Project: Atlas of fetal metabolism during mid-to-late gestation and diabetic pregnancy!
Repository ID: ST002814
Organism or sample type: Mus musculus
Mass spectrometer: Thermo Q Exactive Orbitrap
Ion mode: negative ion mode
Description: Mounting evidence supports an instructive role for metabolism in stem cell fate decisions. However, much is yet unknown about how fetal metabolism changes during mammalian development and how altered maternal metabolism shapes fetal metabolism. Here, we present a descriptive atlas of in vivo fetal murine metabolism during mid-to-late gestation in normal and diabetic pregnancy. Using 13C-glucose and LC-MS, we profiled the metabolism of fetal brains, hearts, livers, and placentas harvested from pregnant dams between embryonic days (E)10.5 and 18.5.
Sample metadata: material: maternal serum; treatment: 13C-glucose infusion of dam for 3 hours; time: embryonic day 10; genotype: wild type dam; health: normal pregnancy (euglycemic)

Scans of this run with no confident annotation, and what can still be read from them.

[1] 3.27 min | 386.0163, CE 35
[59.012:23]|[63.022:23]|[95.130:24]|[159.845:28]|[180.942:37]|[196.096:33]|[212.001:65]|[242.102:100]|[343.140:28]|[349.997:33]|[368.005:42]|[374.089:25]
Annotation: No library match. No formula scored well. Precursor loses H2O to 368.005, 2 H2O to 349.997. The spectrum may be mixed.

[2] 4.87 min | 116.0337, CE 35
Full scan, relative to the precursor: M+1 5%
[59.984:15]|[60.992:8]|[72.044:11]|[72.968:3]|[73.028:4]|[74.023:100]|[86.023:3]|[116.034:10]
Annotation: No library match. No formula scored well. Precursor loses C2H2O to 74.023, CO2 to 72.044.

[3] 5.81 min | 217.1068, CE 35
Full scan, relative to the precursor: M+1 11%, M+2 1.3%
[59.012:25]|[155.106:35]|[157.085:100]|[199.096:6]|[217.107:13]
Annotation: Best ion formula, uncertain: C10H17O5-. This spectrum alone may not be enough to confirm it. Much of the strong signal is not assigned to this ion.

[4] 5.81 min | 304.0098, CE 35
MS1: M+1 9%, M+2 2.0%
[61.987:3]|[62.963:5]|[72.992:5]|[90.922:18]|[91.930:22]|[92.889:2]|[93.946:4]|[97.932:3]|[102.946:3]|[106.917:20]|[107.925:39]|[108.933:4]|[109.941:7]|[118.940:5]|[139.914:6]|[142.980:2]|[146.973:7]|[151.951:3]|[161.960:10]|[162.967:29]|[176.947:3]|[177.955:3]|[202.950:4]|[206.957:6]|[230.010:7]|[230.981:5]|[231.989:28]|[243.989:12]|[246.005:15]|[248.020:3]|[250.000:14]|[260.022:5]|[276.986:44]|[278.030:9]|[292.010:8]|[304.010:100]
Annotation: Reads as inorganic or metal-containing ion.

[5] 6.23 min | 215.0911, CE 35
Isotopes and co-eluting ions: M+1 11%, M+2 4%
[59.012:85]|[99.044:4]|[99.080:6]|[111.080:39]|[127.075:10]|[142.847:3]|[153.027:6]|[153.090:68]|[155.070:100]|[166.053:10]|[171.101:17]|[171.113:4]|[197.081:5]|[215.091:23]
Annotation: Best ion formula, uncertain: C10H15O5-. This spectrum alone may not be enough to confirm it. Much of the strong signal is not assigned to this ion.

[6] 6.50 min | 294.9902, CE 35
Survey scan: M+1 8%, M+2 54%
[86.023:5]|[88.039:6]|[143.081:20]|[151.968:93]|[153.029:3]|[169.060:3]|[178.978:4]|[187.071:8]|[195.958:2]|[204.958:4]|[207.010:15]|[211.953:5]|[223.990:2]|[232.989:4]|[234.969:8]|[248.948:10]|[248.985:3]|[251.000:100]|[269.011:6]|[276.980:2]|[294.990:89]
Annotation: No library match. Candidate ion formulas, none certain: C6H8N4O6PS- 0.16. Precursor loses CO2 to 251.000.

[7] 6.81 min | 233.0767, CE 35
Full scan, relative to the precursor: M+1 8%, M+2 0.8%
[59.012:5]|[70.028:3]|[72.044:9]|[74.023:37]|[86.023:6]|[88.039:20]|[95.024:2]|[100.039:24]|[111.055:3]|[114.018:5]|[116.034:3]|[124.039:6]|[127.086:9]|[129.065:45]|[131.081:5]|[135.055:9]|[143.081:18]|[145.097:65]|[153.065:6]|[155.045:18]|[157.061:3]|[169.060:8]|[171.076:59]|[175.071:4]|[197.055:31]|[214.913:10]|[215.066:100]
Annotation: Tentatively Ethylenediaminetriacetic acid, O=C(O)CNCCN(CC(=O)O)CC(=O)O (C8H14N2O6, [M-H]-).

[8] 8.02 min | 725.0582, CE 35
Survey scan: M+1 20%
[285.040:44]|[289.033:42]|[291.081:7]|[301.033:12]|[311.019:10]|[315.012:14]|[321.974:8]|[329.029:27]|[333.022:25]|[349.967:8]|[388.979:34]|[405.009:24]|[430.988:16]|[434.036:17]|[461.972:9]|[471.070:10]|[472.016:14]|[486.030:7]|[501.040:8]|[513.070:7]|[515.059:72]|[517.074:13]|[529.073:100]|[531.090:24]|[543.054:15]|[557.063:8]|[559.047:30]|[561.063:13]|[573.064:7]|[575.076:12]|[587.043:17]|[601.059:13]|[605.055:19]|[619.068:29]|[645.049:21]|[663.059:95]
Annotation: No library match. Candidate ion formulas, none certain: C25H26O23P- 0.40.

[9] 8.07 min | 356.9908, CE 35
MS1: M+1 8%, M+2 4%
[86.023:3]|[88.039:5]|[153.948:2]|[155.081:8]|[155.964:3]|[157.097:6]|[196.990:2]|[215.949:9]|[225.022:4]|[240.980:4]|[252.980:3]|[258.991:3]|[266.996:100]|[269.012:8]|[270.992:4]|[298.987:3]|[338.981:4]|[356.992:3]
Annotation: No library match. Candidate ion formulas, none certain: C7H10N4O9PS- 0.23.

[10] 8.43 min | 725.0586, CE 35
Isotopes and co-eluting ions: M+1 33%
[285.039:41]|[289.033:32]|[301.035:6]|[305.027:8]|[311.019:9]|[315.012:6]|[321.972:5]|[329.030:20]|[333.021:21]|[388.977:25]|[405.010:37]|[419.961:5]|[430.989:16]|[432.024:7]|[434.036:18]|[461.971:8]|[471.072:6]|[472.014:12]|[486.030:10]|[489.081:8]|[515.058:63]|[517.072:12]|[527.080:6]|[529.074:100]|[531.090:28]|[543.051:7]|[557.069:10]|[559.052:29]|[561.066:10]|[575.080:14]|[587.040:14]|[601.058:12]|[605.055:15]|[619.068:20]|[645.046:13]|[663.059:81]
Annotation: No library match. Candidate ion formulas, none certain: C25H26O23P- 0.42.

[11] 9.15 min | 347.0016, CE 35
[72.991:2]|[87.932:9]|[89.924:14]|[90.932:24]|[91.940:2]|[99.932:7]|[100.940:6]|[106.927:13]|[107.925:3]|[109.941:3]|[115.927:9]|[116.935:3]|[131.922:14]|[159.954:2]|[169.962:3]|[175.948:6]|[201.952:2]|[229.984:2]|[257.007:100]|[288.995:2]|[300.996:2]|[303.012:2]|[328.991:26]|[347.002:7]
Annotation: Reads as inorganic or metal-containing ion.

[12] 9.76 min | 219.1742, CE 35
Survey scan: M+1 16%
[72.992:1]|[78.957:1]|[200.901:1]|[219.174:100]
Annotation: Best ion formula, uncertain: C15H23O-.

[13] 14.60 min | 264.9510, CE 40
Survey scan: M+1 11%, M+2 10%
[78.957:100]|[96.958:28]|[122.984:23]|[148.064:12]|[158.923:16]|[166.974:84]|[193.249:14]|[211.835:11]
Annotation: The ion is C3H7O10P2-. Much of the strong signal is not assigned to this ion.

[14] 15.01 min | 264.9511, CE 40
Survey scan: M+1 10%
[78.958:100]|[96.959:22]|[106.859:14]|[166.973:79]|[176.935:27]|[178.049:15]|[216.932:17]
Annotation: The ion is C3H7O10P2-.

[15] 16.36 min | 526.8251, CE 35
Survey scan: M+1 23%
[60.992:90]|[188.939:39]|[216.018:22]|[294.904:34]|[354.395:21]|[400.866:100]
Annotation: Reads as inorganic or metal-containing ion.

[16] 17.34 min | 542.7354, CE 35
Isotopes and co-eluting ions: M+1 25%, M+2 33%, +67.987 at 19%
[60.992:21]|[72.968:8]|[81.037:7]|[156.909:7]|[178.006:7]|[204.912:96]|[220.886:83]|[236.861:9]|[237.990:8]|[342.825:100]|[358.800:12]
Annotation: Reads as inorganic or metal-containing ion.
